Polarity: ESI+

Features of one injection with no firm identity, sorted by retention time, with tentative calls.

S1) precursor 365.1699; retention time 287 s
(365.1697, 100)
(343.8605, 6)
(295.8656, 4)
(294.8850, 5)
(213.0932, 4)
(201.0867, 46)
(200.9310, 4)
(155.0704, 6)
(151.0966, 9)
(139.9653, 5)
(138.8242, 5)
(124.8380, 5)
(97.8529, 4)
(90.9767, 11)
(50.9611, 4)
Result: Low-mass fragments fit 155.0704 C8H11O3+, 151.0966 C6H15O4+.

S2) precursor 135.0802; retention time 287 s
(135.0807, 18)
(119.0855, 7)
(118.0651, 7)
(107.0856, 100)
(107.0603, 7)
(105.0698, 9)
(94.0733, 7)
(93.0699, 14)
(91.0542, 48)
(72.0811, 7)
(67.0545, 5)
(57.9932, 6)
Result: Losses from the precursor: CO to 107.0856, C2H2O to 93.0699. Main product ions: 107.0856 C8H11+, 105.0698 C8H9+, 93.0699 C7H9+, 91.0542 C7H7+. C9H11O+; most likely C9H10O as [M+H]+. No structure assigned.
Structure candidates for C9H10O [M+H]+, most likely first: 15% 3,4-Dimethylbenzaldehyde, Cc1ccc(C=O)cc1C | 7% 2,4-Dimethylbenzaldehyde, Cc1ccc(C=O)c(C)c1 | 4% 3,5-Dimethylbenzaldehyde, Cc1cc(C)cc(C=O)c1 | 74% other

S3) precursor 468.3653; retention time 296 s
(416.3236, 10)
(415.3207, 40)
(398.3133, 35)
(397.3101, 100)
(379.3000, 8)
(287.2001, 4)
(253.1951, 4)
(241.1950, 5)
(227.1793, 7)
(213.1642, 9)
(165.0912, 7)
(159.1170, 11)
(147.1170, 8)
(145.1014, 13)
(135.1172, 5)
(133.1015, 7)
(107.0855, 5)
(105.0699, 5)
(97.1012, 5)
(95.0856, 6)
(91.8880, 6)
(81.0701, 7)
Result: Low-mass fragments fit 159.1170 C12H15+, 147.1170 C11H15+, 145.1014 C11H13+, 133.1015 C10H13+, 81.0701 C6H9+.

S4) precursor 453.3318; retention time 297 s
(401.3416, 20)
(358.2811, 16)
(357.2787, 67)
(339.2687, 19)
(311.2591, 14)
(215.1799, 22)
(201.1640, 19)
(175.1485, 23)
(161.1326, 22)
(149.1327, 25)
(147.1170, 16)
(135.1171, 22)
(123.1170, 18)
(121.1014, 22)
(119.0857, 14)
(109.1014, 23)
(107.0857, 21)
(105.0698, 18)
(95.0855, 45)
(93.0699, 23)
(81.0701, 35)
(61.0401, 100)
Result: Tentative formulas, best first: C25H45N2O5+, score 0.57. Under C25H45N2O5+: fragment formulas: 357.2787 C24H37O2+, 95.0855 C7H11+.

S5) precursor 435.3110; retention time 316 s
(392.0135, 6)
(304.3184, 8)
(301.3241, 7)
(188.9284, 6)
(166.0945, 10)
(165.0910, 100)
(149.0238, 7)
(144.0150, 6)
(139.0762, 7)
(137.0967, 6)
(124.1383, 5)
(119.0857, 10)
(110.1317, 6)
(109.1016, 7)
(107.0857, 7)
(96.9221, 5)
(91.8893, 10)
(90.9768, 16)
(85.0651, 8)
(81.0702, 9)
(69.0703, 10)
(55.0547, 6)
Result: Fragments: 165.0910 C10H13O2+, 119.0857 C9H11+. Ion formula probably C26H43O5+.

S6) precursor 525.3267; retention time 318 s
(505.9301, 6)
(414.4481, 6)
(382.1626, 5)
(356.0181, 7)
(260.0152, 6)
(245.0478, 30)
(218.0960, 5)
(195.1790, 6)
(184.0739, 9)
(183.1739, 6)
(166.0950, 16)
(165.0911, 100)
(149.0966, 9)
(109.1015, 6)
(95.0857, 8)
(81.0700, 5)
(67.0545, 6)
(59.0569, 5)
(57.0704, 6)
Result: Low-mass fragments fit 149.0966 C10H13O+, 109.1015 C8H13+, 95.0857 C7H11+, 67.0545 C5H7+, 57.0704 C4H9+.

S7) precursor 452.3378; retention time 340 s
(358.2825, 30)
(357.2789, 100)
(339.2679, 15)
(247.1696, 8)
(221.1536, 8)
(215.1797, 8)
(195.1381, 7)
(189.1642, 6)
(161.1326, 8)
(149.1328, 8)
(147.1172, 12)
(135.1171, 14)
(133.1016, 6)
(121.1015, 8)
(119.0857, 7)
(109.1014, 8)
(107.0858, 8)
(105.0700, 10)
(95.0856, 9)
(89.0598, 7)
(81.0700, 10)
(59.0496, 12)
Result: Fragments: 357.2789 C24H37O2+, 339.2679 C24H35O+, 135.1171 C10H15+. [M+NH4]+ of C26H42O5; a weak lead is CC(=O)OC1CCC2(C)C(CCC3C2CC(O)C2(C)C(C(C)CCC(=O)O)CCC32)C1 or something close to it. Class: Steroids and steroid derivatives.
Structure candidates for C26H42O5 [M+NH4]+, most likely first: 11% CC(=O)OC1CC2CC(O)CCC2(C)C2CCC3(C)C(C(C)CCC(=O)O)CCC3C12 | 10% CC(=O)OC1CCC2(C)C(CCC3C2CC(O)C2(C)C(C(C)CCC(=O)O)CCC32)C1 | 9% CC(=O)OC1CCC2(C)C(C1)CC(O)C1C2CCC2(C)C(C(C)CCC(=O)O)CCC12 | 5% CC(=O)OC1CC2C(CCC3CC(O)CCC32C)C2CCC(C(C)CCC(=O)O)C12C | 65% other

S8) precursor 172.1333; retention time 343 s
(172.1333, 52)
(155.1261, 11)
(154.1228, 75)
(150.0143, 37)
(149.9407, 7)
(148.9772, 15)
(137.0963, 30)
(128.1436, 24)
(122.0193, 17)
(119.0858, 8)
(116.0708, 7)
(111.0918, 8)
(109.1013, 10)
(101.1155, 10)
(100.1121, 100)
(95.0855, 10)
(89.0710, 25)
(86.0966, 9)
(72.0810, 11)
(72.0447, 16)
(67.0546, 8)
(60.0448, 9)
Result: Losses from the precursor: H2O to 154.1228, H2O + NH3 to 137.0963, CO2 to 128.1436. Fragments: 154.1228 C9H16NO+, 137.0963 C9H13O+, 128.1436 C8H18N+, 100.1121 C6H14N+. Likely gabapentin, NCC1(CC(=O)O)CCCCC1 (C9H17NO2, [M+H]+).
Structure candidates for C9H17NO2 [M+H]+, most likely first: 87% gabapentin, NCC1(CC(=O)O)CCCCC1 | 13% other

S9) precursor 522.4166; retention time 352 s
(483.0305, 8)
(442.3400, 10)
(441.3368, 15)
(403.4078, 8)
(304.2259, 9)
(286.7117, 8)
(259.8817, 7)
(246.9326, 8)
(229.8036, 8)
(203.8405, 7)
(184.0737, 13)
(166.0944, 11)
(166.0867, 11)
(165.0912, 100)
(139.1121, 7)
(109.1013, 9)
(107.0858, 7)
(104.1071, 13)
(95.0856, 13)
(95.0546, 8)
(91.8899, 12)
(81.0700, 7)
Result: Low-mass fragments fit 166.0867 C9H12NO2+, 109.1013 C8H13+, 104.1071 C5H14NO+, 95.0856 C7H11+, 81.0700 C6H9+. Tentative formulas, best first: C31H56NO5+, score 0.32.

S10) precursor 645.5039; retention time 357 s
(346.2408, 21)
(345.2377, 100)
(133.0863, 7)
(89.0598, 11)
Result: Low-mass fragments fit 133.0863 C6H13O3+, 89.0598 C4H9O2+.

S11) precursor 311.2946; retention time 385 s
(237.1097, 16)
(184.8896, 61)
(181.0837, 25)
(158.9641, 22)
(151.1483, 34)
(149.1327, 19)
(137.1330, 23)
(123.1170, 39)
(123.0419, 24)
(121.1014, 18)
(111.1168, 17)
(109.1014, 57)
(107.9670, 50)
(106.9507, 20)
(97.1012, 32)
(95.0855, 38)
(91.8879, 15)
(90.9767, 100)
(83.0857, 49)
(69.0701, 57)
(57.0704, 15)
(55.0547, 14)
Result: Assigned ions: 123.1170 C9H15+, 109.1014 C8H13+, 83.0857 C6H11+, 69.0701 C5H9+. Ion formula C20H39O2+; adduct and structure open.

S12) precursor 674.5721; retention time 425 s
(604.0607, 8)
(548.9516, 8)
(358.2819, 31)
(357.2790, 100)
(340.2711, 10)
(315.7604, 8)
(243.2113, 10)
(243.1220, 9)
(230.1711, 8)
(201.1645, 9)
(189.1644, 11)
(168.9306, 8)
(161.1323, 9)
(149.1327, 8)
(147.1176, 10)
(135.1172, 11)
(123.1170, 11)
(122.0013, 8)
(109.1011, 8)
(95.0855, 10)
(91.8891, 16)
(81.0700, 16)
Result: C42H76NO5+; most likely C42H72O5 as [M+NH4]+. No structure assigned. Class: Steroids and steroid derivatives.
Structure candidates for C42H72O5 [M+NH4]+, most likely first: 12% CCCCCCCCC=CCCCCCCCC(=O)OC1CC2CC(O)CCC2(C)C2CCC3(C)C(C(C)CCC(=O)O)CCC3C12 | 11% CCCCCCCCC=CCCCCCCCC(=O)OC1CCC2(C)C(C1)CC(O)C1C2CCC2(C)C(C(C)CCC(=O)O)CCC12 (in silico) | 77% other

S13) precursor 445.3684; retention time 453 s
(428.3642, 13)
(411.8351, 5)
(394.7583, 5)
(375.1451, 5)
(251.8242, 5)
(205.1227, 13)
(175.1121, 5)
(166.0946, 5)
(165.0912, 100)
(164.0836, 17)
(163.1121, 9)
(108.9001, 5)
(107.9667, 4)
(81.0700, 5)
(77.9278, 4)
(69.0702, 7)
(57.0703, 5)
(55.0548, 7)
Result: Assigned ions: 205.1227 C13H17O2+, 165.0912 C10H13O2+. C29H49O3+; most likely C29H48O3 as [M+H]+. No structure assigned. Class: Prenol lipids.
Structure candidates for C29H48O3 [M+H]+, most likely first: 17% Cc1c(C)c2c(c(C)c1O)CC(=O)C(C)(CCCC(C)CCCC(C)CCCC(C)C)O2 | 6% Cc1c(C)c2c(c(C)c1O)CCC(C)(CCCC(C)CCCC(C)CCCC1(C)CO1)O2 (in silico) | 77% other

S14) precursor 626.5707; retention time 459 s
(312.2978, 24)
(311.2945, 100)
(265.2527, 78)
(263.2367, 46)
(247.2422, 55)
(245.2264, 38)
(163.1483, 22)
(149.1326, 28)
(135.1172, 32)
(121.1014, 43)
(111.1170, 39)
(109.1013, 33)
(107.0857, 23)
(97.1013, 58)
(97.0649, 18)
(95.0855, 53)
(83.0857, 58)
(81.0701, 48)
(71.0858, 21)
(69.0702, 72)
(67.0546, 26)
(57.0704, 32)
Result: Assigned ions: 311.2945 C20H39O2+, 265.2527 C18H33O+, 69.0702 C5H9+. C38H76NO5+; most likely C38H72O5 as [M+NH4]+. No structure assigned. Class: Fatty Acyls.

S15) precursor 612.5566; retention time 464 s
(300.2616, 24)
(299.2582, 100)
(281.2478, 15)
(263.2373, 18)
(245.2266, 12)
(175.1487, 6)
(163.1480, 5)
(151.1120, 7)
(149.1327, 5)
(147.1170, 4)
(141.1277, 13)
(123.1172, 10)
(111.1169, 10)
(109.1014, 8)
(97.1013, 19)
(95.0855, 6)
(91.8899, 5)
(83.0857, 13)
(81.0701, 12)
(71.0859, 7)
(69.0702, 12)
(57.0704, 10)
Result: Peaks explained: 299.2582 C18H35O3+, 263.2373 C18H31O+, 97.1013 C7H13+. C37H74NO5+; most likely C37H70O5 as [M+NH4]+. No structure assigned.
